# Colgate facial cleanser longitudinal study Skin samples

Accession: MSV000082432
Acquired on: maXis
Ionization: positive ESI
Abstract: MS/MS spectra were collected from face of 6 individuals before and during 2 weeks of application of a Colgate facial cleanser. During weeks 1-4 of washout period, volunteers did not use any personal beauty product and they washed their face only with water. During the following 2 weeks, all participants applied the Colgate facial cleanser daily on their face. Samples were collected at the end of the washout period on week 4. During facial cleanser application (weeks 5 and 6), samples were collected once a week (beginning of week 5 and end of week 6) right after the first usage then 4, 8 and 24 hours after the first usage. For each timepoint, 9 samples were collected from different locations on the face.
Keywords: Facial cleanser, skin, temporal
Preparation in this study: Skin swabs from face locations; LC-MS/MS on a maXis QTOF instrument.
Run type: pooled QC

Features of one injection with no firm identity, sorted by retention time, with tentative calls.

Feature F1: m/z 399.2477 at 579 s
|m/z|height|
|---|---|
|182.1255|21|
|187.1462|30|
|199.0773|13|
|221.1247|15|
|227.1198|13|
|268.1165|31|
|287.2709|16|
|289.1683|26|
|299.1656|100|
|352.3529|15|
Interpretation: Ion formula C18H40O7P+; adduct and structure open. This scan alone may not settle the call. Some main peaks are unassigned, so the spectrum may be mixed.

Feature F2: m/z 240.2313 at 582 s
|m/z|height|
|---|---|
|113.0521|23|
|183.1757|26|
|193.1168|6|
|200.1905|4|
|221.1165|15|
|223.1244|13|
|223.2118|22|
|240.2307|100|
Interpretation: Ion formula probably C15H30NO+. This scan alone may not settle the call.

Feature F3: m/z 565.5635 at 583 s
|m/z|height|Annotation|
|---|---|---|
|281.2931|14|C18H37N2+|
|282.2791|46|C18H36NO+|
|283.2865|10||
|299.3014|21||
|300.3206|9||
|309.3210|19||
|310.3094|55|C20H40NO+|
|311.3126|16||
|327.3306|8||
|565.5643|100|C36H73N2O2+ precursor|
Interpretation: [M+H]+ of C36H72N2O2; probably N-[2-(hexadecanoylamino)ethyl]octadecanamide, CCCCCCCCCCCCCCCCCC(=O)NCCNC(=O)CCCCCCCCCCCCCCC or a near isomer. Class: Fatty Acyls. This scan alone may not settle the call. Estimated probability 0.74.
Possible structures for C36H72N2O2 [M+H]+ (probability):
  N-[2-(hexadecanoylamino)ethyl]octadecanamide, CCCCCCCCCCCCCCCCCC(=O)NCCNC(=O)CCCCCCCCCCCCCCC 0.74
  none of these 0.26

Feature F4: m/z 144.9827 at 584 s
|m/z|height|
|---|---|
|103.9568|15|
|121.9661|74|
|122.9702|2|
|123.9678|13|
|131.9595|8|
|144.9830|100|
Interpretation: Reads as inorganic or metal-containing ion. Estimated probability 0.80.

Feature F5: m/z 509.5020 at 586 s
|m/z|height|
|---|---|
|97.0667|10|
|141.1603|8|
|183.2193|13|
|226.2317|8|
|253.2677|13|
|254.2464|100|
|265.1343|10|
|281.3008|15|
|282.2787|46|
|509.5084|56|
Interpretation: Ranked ion formulas (unconfirmed): C32H65N2O2+, score 0.24.

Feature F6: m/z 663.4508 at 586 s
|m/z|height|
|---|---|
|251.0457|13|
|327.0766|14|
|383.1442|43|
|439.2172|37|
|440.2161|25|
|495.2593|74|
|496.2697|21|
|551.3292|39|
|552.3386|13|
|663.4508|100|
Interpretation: Ion formula C42H64O4P+; adduct and structure open.

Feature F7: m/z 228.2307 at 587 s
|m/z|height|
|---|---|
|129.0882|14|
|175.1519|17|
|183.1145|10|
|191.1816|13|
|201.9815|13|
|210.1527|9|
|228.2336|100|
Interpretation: Ion formula C14H30NO+; adduct and structure open. This scan alone may not settle the call.

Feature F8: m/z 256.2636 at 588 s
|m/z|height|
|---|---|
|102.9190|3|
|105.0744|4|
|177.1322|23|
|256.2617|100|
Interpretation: Ion formula probably C16H34NO+. This scan alone may not settle the call.

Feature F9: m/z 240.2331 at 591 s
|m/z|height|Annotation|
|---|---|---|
|83.0851|21|C6H11+ (loss of C9H19NO)|
|157.7339|7||
|240.2334|100|C15H30NO+ precursor|
Interpretation: Ion formula probably C15H30NO+. May be an in-source fragment. Estimated probability 0.56.

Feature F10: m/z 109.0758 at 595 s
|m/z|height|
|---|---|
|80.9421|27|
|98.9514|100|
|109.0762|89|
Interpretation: Ion formula probably C6H9N2+. This scan alone may not settle the call.

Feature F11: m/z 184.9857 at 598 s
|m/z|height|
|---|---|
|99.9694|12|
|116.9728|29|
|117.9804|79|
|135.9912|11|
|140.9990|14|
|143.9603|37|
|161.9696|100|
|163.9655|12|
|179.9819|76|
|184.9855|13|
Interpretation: Reads as inorganic or metal-containing ion. Estimated probability 0.80.

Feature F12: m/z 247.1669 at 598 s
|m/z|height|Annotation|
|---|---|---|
|124.0872|100|C6H10N3+ (loss of C6H9N3)|
|125.0900|12||
|148.0860|5|C8H10N3+ (loss of C4H9N3)|
|206.1354|4||
|247.1665|92|C12H19N6+ precursor|
Interpretation: Ion formula C12H19N6+; adduct and structure open. This scan alone may not settle the call. Estimated probability 0.94.

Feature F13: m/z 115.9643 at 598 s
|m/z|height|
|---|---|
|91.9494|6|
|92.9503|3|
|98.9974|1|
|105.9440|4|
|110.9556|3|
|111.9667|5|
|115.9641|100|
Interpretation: Reads as inorganic or metal-containing ion. This scan alone may not settle the call. Estimated probability 0.74.

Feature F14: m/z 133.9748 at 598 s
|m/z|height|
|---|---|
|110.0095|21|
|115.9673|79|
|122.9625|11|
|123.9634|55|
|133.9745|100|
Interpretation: Reads as inorganic or metal-containing ion. Estimated probability 0.80.

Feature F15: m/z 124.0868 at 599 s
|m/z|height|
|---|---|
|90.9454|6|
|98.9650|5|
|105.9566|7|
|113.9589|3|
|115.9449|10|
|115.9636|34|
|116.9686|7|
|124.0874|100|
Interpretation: Ion formula probably C6H10N3+.

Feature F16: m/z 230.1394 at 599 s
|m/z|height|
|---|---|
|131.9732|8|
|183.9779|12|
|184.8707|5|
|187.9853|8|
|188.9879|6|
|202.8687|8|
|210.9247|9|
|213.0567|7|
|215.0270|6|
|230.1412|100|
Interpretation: Ion formula probably C12H16N5+. This ion alone may not settle the call.

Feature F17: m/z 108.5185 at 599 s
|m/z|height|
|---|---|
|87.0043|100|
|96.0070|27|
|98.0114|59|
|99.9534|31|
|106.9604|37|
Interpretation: Reads as inorganic or metal-containing ion. This scan alone may not settle the call. Estimated probability 0.71.

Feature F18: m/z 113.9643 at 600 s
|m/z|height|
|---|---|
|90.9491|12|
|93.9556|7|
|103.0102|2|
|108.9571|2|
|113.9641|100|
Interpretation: Reads as inorganic or metal-containing ion. Estimated probability 0.80.

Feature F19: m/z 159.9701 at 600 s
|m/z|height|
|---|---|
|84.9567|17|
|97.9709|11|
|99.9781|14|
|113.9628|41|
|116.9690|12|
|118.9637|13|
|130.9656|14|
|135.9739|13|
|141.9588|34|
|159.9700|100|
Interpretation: Ion formula probably C4H2NO4S+. This scan alone may not settle the call.

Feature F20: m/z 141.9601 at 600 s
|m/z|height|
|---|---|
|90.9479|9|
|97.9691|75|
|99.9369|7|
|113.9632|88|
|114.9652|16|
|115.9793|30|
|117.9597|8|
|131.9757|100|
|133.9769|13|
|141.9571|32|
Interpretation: Reads as inorganic or metal-containing ion. Estimated probability 0.80.
